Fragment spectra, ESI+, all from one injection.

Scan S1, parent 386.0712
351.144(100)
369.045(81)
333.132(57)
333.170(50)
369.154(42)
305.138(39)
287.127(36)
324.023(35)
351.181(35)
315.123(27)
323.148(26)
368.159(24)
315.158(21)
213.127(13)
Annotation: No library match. No formula scored well. Precursor loses NH3 to 369.045. It comes off at 4.0 min.

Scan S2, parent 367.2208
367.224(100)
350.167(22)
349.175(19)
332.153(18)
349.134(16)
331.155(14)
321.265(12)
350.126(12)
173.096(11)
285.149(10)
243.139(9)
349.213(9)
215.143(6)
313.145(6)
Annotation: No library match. No formula scored well. It comes off at 4.1 min.

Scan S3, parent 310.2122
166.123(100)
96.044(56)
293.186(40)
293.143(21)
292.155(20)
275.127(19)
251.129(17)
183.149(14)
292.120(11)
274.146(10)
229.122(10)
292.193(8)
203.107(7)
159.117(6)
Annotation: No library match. Tentative formulas, best first: C16H28N3O3+ 0.94. If right, neutral C16H27N3O3, [M+H]+. Assuming C16H28N3O3+: assigned ions: 293.186 C16H25N2O3+, 203.107 C13H15O2+, 183.149 C10H19N2O+, 166.123 C10H16NO+, 159.117 C12H15+, 96.044 C5H6NO+. Precursor loses NH3 to 293.186. It comes off at 4.3 min.

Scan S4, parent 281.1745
263.125(100)
221.116(71) [C13H17O3+ (loss of C3H8O)]
217.122(58) [C14H17O2+ (loss of C2H8O2)]
245.116(51)
161.096(49) [C11H13O+ (loss of C5H12O3)]
203.107(49) [C13H15O2+ (loss of C3H10O2)]
135.080(48) [C9H11O+ (loss of C7H14O3)]
189.127(46) [C13H17O+ (loss of C3H8O3)]
107.086(40) [C8H11+ (loss of C8H14O4)]
245.154(39) [C16H21O2+ (loss of 2 H2O)]
263.161(39)
179.107(38) [C11H15O2+ (loss of C5H10O2)]
175.112(38) [C12H15O+ (loss of C4H10O3)]
149.096(35) [C10H13O+ (loss of C6H12O3)]
Annotation: The ion is C16H25O4+. It comes off at 4.9 min.

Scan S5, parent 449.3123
449.315(100) [C24H41N4O4+ precursor]
431.303(50)
322.249(30) [C18H32N3O2+ (loss of C6H9NO2)]
240.171(23) [C12H22N3O2+]
210.149(18) [C12H20NO2+]
178.123(17) [C11H16NO+]
375.237(9)
431.211(9)
147.081(9) [C10H11O+]
376.221(8)
109.065(8) [C7H9O+]
403.230(8)
385.206(8)
121.065(7) [C8H9O+]
Annotation: Ion C24H41N4O4+, likely [M+H]+ of C24H40N4O4; structure open. It comes off at 4.6 min.

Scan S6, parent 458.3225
440.282(100)
423.162(80)
210.148(70) [C12H20NO2+]
126.091(41) [C7H12NO+]
95.049(39) [C6H7O+]
441.169(35)
387.181(34)
440.185(34)
359.150(33)
440.233(32)
245.186(32) [C12H25N2O3+]
405.149(31)
337.210(31)
405.192(28)
Annotation: Ion C23H44N3O6+, likely [M+H]+ of C23H43N3O6; structure open. A better scan would help confirm this. It comes off at 4.6 min.

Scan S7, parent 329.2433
265.016(100)
214.144(76) [C11H20NO3+ (loss of C6H13NO)]
311.021(74)
226.144(56) [C12H20NO3+ (loss of C5H13NO)]
196.133(26) [C11H18NO2+ (loss of C6H15NO2)]
198.149(24) [C11H20NO2+ (loss of C6H13NO2)]
98.096(24) [C6H12N+]
81.070(22) [C6H9+]
86.096(19) [C5H12N+]
294.140(14)
311.234(13) [C17H31N2O3+ (loss of H2O)]
127.075(12) [C7H11O2+]
168.138(12) [C10H18NO+ (loss of C7H15NO3)]
109.065(12) [C7H9O+]
Annotation: Ion C17H33N2O4+, likely [M+H]+ of C17H32N2O4; structure open. A better scan would help confirm this. It comes off at 4.2 min.

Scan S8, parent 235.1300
235.130(100) [C10H15N6O+ precursor]
218.103(51) [C10H12N5O+ (loss of NH3)]
203.080(7) [C9H9N5O+•]
193.109(6) [C9H13N4O+ (loss of CH2N2)]
175.112(3)
199.112(3)
217.122(3)
141.115(3)
189.127(3)
190.123(3)
175.075(2)
173.045(2)
131.086(2)
147.117(2)
Annotation: Ion C10H15N6O+, likely [M+H]+ of C10H14N6O; structure open. It comes off at 4.6 min.

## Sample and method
Source given for the study: environmental samples
MS platform: Q Exactive
Study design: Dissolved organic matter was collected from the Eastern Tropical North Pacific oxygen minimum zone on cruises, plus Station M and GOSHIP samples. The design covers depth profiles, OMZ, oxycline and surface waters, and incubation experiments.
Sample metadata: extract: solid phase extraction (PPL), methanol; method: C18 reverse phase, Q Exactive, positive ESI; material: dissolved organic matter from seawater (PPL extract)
Dataset: Lab ETNP 2017 and 2018
MassIVE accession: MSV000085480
